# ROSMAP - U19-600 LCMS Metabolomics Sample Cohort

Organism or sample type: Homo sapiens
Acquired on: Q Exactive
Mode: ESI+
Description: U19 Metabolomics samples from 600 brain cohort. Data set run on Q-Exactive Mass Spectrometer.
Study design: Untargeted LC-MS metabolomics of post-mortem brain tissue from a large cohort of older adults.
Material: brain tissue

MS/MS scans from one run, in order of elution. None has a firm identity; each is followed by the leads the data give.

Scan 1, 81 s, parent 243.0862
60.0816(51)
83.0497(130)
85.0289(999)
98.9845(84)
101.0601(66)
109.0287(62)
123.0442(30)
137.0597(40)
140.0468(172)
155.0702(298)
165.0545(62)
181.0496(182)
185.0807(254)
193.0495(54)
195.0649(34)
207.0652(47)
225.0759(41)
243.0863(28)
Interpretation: Tentatively 2,3-dihydroxy-1-(4-hydroxy-3,5-dimethoxyphenyl)propan-1-one, COc1cc(C(=O)C(O)CO)cc(OC)c1O or a related isomer (C11H14O6, [M+H]+). Estimated probability 0.51.
Peak assignments: 83.0497 = C5H7O+; 85.0289 = C4H5O2+; 101.0601 = C5H9O2+; 109.0287 = C6H5O2+; 137.0597 = C8H9O2+; 140.0468 = C7H8O3+•; 155.0702 = C8H11O3+; 165.0545 = C9H9O3+; 181.0496 = C9H9O4+; 185.0807 = C9H13O4+; 193.0495 = C10H9O4+; 207.0652 = C11H11O4+; 225.0759 = C11H13O5+; 243.0863 = precursor
Candidates for C11H14O6 [M+H]+, with the chance of each: 2,3-dihydroxy-1-(4-hydroxy-3,5-dimethoxyphenyl)propan-1-one, COc1cc(C(=O)C(O)CO)cc(OC)c1O 0.44; other 0.56

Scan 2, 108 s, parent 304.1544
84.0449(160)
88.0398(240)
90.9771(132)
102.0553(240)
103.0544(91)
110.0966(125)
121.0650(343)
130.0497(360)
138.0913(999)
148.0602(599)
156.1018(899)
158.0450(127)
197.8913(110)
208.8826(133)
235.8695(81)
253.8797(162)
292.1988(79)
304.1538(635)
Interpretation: C17H22NO4+; most likely C17H21NO4 as [M+H]+. No structure assigned. Estimated probability 0.83.
Peak assignments: 84.0449 = C4H6NO+; 88.0398 = C3H6NO2+; 102.0553 = C4H8NO2+; 103.0544 = C8H7+; 110.0966 = C7H12N+; 121.0650 = C8H9O+; 130.0497 = C5H8NO3+; 138.0913 = C8H12NO+; 148.0602 = C5H10NO4+; 156.1018 = C8H14NO2+; 158.0450 = C6H8NO4+; 304.1538 = precursor
Candidates for C17H21NO4 [M+H]+, with the chance of each: CN1C2CC(OC(=O)C(O)Cc3ccccc3)CC1C1OC12 0.11; CN1C2CC3OC3C1CC2OC(=O)C(CO)c1ccccc1 0.05; other 0.84

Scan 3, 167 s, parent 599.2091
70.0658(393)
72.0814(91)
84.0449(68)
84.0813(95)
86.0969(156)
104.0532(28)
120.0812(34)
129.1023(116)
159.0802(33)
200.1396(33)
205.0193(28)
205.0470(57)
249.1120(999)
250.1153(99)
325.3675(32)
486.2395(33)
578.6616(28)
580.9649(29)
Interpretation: Fragments with one fitting formula: 129.1023 C6H13N2O+, 86.0969 C5H12N+, 84.0813 C5H10N+, 84.0449 C4H6NO+, 72.0814 C4H10N+.

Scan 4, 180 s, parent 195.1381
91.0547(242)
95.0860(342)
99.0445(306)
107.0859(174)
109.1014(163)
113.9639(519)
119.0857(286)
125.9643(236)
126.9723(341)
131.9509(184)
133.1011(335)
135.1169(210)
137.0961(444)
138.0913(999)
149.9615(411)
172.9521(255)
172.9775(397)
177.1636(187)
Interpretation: C12H19O2+; most likely C12H18O2 as [M+H]+. No structure assigned. Much of the strong signal is not assigned to this ion.

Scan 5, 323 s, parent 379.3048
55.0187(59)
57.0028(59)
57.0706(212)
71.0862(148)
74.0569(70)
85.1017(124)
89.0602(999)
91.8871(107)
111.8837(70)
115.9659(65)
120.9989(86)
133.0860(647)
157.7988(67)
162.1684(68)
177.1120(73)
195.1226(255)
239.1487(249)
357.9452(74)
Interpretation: Tentatively 2-[2-[2-[2-(2-decoxyethoxy)ethoxy]ethoxy]ethoxy]ethanol, CCCCCCCCCCOCCOCCOCCOCCOCCO or a related isomer (C20H42O6, [M+H]+). Likely class: Organooxygen compounds. Estimated probability 0.59.
Peak assignments: 55.0187 = C3H3O+; 57.0706 = C4H9+; 71.0862 = C5H11+; 85.1017 = C6H13+; 89.0602 = C4H9O2+; 133.0860 = C6H13O3+; 177.1120 = C8H17O4+; 195.1226 = C8H19O5+; 239.1487 = C10H23O6+
Candidates for C20H42O6 [M+H]+, with the chance of each: 2-[2-[2-[2-(2-decoxyethoxy)ethoxy]ethoxy]ethoxy]ethanol, CCCCCCCCCCOCCOCCOCCOCCOCCO 0.59; CCCCCCC(C)CCOCCOCCOCCOCCOCCO 0.03; other 0.38

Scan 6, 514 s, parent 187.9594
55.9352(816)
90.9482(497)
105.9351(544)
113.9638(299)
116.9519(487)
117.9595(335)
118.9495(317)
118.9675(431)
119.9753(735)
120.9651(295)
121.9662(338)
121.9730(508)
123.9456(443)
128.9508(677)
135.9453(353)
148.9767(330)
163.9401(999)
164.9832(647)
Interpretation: Reads as inorganic or metal-containing ion. Estimated probability 0.80.
